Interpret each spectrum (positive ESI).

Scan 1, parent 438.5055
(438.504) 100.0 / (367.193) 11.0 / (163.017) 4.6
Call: Best ion formula, uncertain: C30H64N+. This scan alone may not settle the call. It comes off at 7.7 min.

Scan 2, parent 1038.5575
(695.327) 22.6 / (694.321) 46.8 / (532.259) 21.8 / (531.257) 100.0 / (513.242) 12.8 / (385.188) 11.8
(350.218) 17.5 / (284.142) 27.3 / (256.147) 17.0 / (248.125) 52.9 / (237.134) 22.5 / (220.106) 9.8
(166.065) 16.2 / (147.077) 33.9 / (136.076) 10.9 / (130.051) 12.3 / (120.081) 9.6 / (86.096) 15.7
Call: Fragments with one fitting formula: 130.051 C5H8NO3+, 86.096 C5H12N+. Commonly read as 86.096 (leucine or isoleucine immonium), though other structures fit. No confident formula. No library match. It comes off at 4.3 min.

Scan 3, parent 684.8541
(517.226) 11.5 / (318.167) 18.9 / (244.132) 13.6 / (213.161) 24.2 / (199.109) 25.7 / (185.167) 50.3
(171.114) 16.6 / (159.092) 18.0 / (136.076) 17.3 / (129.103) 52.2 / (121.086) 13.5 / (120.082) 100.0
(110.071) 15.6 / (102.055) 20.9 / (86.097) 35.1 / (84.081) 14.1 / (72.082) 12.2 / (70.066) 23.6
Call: Fragments with one fitting formula: 159.092 C10H11N2+, 120.082 C8H10N+, 102.055 C4H8NO2+, 86.097 C5H12N+, 84.081 C5H10N+, 72.082 C4H10N+, 70.066 C4H8N+. Commonly read as 159.092 (tryptophan immonium), 120.082 (phenylalanine immonium), 86.097 (leucine or isoleucine immonium), though other structures fit. No confident formula. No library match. It comes off at 4.1 min.

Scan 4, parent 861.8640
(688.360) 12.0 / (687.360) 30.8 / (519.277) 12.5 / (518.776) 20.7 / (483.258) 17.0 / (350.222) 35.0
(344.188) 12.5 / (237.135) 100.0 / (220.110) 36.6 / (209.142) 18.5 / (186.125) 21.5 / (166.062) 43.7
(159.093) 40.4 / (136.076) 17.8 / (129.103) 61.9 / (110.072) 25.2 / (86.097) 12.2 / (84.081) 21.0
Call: Fragments with one fitting formula: 86.097 C5H12N+, 84.081 C5H10N+. Commonly read as 84.081 (lysine or pipecolate immonium), though other structures fit. No confident formula. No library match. It comes off at 4.2 min.

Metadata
Species: Mus musculus
Acquired on: impact
Preparation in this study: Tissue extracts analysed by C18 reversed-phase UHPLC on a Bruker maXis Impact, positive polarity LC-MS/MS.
Material: cervix
Treatment: Trichomonas colonization
Method: C18 RP-UHPLC positive maXis Impact
Tags: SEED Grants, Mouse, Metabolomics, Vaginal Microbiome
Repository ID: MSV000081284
